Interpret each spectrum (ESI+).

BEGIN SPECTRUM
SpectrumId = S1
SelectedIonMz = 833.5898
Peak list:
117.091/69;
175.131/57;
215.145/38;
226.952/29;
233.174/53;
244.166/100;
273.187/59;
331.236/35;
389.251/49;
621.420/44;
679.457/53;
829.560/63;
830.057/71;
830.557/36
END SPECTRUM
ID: Small ions: 117.091 C6H13O2+. No formula scored well. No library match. Elutes at 8.9 min.

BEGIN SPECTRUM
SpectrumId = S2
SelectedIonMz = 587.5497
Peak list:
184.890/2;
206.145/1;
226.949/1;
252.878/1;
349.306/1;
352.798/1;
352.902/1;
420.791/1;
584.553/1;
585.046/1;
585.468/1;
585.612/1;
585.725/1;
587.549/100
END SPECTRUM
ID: Ion formula probably C36H72N2NaO2+. Another ion of the same compound would help confirm this. Elutes at 8.9 min.

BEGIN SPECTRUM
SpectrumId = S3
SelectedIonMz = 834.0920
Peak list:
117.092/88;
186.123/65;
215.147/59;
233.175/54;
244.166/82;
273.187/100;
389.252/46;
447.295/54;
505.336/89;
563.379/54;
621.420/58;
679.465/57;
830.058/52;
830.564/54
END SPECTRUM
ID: Small ions: 117.092 C6H13O2+. No formula scored well. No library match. Elutes at 8.9 min.

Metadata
Organism or sample type: Homo sapiens
MS platform: maXis
Preparation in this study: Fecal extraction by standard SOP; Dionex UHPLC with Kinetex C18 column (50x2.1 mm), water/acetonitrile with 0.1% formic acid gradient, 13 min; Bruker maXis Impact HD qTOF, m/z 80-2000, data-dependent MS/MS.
Material: feces
Dataset: Danone fermentation study
Accession: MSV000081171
